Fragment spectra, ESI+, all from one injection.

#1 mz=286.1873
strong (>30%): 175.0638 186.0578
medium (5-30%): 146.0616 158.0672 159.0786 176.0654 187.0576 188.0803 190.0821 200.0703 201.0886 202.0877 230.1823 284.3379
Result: Reads as calcium adduct ion (CaC17H28N+). A better scan would help confirm this. Confidence 0.69. It comes off at 8.5 min.

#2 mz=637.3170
strong (>30%): 337.0226 393.0814 525.1790 [C25H35O8P2+] 581.2380 [C29H43O8P2+ (loss of C4H8)]
medium (5-30%): 83.0482 [C5H7O+] 147.1184 [C11H15+] 239.0540 295.1088 394.0899 469.1145 [C21H27O8P2+] 526.1812 582.2394 583.2467
weak (<5%): 161.1332 [C12H17+]
Result: Ion formula probably C33H51O8P2+. Confidence 0.58. It comes off at 6.2 min.
Ranked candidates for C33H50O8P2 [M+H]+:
- CC(C)(C)c1ccc(OP2(=O)OCC3(CO2)COP(=O)(Oc2ccc(C(C)(C)C)cc2C(C)(C)C)OC3)c(C(C)(C)C)c1: 0.47
- other: 0.53

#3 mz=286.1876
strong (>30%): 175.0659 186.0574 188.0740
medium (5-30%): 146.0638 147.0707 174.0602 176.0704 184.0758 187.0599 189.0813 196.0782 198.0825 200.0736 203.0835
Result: Reads as calcium adduct ion (CaC15H29NNa+). Confidence 0.79. It comes off at 5.6 min.

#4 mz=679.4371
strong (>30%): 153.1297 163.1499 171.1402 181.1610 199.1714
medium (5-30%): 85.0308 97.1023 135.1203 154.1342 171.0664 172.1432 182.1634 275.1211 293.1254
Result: Tentatively CCCCCCCCCC(CC(=O)O)OC(=O)CC(CCCCCCC)OC1OC(C)C(O)C(O)C1OC1OC(C)C(O)C(O)C1O or a related isomer (C34H62O13, [M+H]+). Some main peaks are unassigned, so the spectrum may be mixed. It comes off at 5.4 min.

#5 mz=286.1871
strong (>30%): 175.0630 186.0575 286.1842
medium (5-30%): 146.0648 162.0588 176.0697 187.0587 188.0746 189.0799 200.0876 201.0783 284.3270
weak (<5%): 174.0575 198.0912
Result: Reads as calcium adduct ion (CaC17H28N+). Confidence 0.81. It comes off at 7.3 min.

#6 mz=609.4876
strong (>30%): 327.2271 [C17H31N2O4+]
medium (5-30%): 162.0751 [C6H12NO4+] 175.0652 197.0430 [C9H9O5+] 198.0554 [C12H8NO2+] 213.0396 [C9H9O6+] 271.1918 [C15H27O4+] 281.2444 [C18H33O2+] 324.2366 [C15H34NO6+] 325.2589 328.2370 329.1212 329.3063 [C20H41O3+] 467.2851
Result: Ion formula probably C35H65N2O6+. Another ion of the same compound would help confirm this. Confidence 0.62. It comes off at 6.5 min.

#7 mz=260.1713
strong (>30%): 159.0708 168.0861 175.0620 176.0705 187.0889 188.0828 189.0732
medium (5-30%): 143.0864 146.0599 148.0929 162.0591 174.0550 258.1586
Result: Reads as calcium adduct ion (CaC15H26N+). A better scan would help confirm this. Confidence 0.69. It comes off at 5.9 min.

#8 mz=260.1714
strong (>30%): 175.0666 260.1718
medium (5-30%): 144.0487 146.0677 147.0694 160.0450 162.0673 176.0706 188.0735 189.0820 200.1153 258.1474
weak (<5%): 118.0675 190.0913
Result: Reads as calcium adduct ion (CaC15H26N+). A better scan would help confirm this. Confidence 0.73. It comes off at 7.7 min.

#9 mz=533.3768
strong (>30%): 153.1292 [C10H17O+] 163.1497 [C12H19+] 171.1407 181.1610 199.1712 [C12H23O2+]
medium (5-30%): 97.0662 [C6H9O+] 107.0884 109.1037 111.1160 [C8H15+] 135.1201 154.1330 164.1541 172.1430 182.1667
Result: Tentatively CCCCCCCCCC(CC(=O)OC(CCCCCCC)CC(=O)O)OC1OC(C)C(O)C(O)C1O or a related isomer (C28H52O9, [M+H]+). Likely class: Fatty Acyls. Confidence 0.52. It comes off at 5.8 min.
Ranked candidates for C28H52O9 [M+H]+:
- CCCCCCCCCC(CC(=O)OC(CCCCCCC)CC(=O)O)OC1OC(C)C(O)C(O)C1O: 0.26
- CCCCCCCCCC(CC(=O)O)OC(=O)CC(CCCCCCC)OC1OC(C)C(O)C(O)C1O: 0.18
- other: 0.56

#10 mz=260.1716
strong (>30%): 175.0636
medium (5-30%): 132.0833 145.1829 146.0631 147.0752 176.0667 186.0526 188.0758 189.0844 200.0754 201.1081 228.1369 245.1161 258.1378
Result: Reads as calcium adduct ion (CaC15H26N+). A better scan would help confirm this. Confidence 0.78. It comes off at 8.4 min.

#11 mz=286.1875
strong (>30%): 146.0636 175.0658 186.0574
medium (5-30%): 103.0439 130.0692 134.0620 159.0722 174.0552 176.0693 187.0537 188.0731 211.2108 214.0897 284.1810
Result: Reads as calcium adduct ion (CaC17H28N+). A better scan would help confirm this. Confidence 0.65. It comes off at 6.3 min.

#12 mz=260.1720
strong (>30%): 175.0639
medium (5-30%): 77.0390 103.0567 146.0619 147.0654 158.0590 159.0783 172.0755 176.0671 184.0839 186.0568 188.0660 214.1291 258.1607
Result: Reads as calcium adduct ion (CaC15H26N+). A better scan would help confirm this. Confidence 0.66. It comes off at 7.2 min.

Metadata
Species: Pseudomonas aeruginosa
Mass spectrometer: microTOF LC
Extract: ethyl acetate/methanol
Strain: PA14
Genotype: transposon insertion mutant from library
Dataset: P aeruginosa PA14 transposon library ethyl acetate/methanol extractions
Keywords: proteomics
